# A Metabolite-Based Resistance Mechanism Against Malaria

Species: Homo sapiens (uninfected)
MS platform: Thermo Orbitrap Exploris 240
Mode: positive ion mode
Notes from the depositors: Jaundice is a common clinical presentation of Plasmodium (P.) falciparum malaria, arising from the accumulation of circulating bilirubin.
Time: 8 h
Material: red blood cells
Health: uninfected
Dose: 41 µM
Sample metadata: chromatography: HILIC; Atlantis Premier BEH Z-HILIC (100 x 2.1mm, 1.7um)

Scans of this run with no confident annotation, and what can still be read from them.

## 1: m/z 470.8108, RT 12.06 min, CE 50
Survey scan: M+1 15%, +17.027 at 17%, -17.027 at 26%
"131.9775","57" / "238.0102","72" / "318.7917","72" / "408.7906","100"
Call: Reads as inorganic or metal-containing ion.

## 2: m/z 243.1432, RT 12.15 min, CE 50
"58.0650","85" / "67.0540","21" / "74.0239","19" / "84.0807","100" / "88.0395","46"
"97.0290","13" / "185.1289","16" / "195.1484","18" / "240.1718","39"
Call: Low-mass fragments fit 88.0395 C3H6NO2+, 84.0807 C5H10N+, 74.0239 C2H4NO2+, 58.0650 C3H8N+. No confident formula. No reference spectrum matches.

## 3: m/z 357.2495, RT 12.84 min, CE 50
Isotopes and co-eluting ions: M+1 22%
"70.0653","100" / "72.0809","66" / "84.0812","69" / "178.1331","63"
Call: Best ion formula, uncertain: C17H33N4O4+. This spectrum alone may not be enough to confirm it.
Fragment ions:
- 178.1331 C10H16N3+
- 84.0812 C5H10N+
- 72.0809 C4H10N+
- 70.0653 C4H8N+

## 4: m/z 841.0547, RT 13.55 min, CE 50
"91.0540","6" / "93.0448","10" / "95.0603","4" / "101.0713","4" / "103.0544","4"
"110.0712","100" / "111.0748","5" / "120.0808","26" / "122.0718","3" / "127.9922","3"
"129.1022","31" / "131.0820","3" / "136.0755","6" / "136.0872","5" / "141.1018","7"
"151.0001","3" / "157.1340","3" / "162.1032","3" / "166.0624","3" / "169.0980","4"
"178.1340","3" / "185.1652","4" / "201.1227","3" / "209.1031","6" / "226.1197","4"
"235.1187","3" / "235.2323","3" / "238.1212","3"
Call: Low-mass fragments fit 141.1018 C7H13N2O+, 136.0755 C8H10NO+, 129.1022 C6H13N2O+, 120.0808 C8H10N+, 110.0712 C5H8N3+, 93.0448 C5H5N2+, 91.0540 C7H7+. No confident formula. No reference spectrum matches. The spectrum may be mixed.

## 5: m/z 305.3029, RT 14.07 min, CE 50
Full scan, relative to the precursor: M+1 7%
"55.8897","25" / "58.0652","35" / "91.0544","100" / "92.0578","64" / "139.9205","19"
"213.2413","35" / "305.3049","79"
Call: The ion is C21H38N+. The selected precursor is its M+1 isotope peak.

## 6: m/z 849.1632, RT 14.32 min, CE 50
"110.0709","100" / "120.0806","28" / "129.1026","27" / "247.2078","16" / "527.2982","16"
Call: Low-mass fragments fit 129.1026 C6H13N2O+, 120.0806 C8H10N+, 110.0709 C5H8N3+. No confident formula. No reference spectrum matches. The spectrum may be mixed.

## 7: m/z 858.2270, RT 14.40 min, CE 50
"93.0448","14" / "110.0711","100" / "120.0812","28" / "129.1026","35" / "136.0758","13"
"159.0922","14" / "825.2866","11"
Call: Low-mass fragments fit 136.0758 C8H10NO+, 129.1026 C6H13N2O+, 110.0711 C5H8N3+, 93.0448 C5H5N2+. No confident formula. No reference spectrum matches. The spectrum may be mixed.

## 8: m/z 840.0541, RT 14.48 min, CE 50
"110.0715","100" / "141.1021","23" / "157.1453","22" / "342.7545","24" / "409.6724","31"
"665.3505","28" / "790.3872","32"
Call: Low-mass fragments fit 141.1021 C7H13N2O+, 110.0715 C5H8N3+. No confident formula. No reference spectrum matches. The spectrum may be mixed.

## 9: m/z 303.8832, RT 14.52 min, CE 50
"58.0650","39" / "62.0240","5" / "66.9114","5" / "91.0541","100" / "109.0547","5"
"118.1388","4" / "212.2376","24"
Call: Low-mass fragments fit 91.0541 C7H7+, 58.0650 C3H8N+. No confident formula. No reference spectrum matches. The spectrum may be mixed.

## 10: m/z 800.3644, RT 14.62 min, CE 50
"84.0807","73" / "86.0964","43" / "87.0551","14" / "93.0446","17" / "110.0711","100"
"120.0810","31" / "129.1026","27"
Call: Low-mass fragments fit 129.1026 C6H13N2O+, 120.0810 C8H10N+, 110.0711 C5H8N3+, 93.0446 C5H5N2+, 87.0551 C3H7N2O+, 86.0964 C5H12N+, 84.0807 C5H10N+. No confident formula. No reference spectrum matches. The spectrum may be mixed.

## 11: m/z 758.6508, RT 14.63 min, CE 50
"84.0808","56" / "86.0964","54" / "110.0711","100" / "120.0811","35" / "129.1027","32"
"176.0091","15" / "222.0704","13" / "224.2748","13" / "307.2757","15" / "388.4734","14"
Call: Low-mass fragments fit 120.0811 C8H10N+, 110.0711 C5H8N3+, 86.0964 C5H12N+, 84.0808 C5H10N+. No confident formula. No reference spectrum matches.

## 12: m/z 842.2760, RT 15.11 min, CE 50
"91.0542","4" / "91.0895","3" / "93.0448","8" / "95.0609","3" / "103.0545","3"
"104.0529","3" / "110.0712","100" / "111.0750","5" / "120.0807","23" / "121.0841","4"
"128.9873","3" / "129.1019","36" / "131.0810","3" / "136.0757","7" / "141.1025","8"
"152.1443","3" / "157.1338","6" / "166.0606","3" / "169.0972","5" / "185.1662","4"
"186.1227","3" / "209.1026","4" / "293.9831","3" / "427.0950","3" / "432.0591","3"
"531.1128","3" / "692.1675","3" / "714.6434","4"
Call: Low-mass fragments fit 169.0972 C8H13N2O2+, 157.1338 C8H17N2O+, 141.1025 C7H13N2O+, 136.0757 C8H10NO+, 129.1019 C6H13N2O+, 120.0807 C8H10N+, 110.0712 C5H8N3+, 93.0448 C5H5N2+. No confident formula. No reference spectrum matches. The spectrum may be mixed.

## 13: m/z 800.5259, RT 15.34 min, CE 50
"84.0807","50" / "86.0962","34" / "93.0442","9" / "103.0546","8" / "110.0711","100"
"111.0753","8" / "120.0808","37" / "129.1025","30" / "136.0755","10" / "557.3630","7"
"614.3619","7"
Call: Low-mass fragments fit 136.0755 C8H10NO+, 129.1025 C6H13N2O+, 120.0808 C8H10N+, 110.0711 C5H8N3+, 93.0442 C5H5N2+, 86.0962 C5H12N+, 84.0807 C5H10N+. No confident formula. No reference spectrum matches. The spectrum may be mixed.

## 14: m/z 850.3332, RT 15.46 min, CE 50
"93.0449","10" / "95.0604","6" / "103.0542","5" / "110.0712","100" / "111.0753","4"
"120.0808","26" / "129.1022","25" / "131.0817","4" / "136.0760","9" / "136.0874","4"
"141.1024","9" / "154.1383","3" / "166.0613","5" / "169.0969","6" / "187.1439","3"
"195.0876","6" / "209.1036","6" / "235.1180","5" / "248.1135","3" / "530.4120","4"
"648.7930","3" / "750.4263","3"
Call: Low-mass fragments fit 169.0969 C8H13N2O2+, 141.1024 C7H13N2O+, 136.0760 C8H10NO+, 129.1022 C6H13N2O+, 120.0808 C8H10N+, 110.0712 C5H8N3+, 95.0604 C5H7N2+, 93.0449 C5H5N2+. No confident formula. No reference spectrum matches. The spectrum may be mixed.

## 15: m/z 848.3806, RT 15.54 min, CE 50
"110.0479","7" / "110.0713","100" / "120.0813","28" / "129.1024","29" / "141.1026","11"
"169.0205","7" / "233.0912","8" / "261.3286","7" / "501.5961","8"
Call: Low-mass fragments fit 141.1026 C7H13N2O+, 129.1024 C6H13N2O+, 110.0713 C5H8N3+. No confident formula. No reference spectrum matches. The spectrum may be mixed.

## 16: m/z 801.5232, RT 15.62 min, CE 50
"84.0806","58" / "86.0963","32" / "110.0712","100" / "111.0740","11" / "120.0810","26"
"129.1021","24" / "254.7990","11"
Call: Low-mass fragments fit 129.1021 C6H13N2O+, 120.0810 C8H10N+, 110.0712 C5H8N3+, 86.0963 C5H12N+, 84.0806 C5H10N+. No confident formula. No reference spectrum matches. The spectrum may be mixed.

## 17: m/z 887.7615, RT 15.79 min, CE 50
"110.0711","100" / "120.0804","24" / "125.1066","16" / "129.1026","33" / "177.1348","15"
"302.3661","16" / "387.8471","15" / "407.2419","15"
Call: Low-mass fragments fit 129.1026 C6H13N2O+, 120.0804 C8H10N+, 110.0711 C5H8N3+. No confident formula. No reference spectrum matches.

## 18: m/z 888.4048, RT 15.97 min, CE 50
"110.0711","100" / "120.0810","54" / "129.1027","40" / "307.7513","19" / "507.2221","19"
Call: Low-mass fragments fit 120.0810 C8H10N+, 110.0711 C5H8N3+. No confident formula. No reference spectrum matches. The spectrum may be mixed.

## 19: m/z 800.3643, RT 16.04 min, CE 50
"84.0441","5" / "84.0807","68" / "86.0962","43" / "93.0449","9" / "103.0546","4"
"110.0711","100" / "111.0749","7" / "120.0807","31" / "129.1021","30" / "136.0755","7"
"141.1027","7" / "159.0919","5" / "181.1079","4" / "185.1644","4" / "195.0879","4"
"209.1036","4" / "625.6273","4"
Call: Low-mass fragments fit 136.0755 C8H10NO+, 129.1021 C6H13N2O+, 120.0807 C8H10N+, 110.0711 C5H8N3+, 93.0449 C5H5N2+, 86.0962 C5H12N+, 84.0807 C5H10N+. No confident formula. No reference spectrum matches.
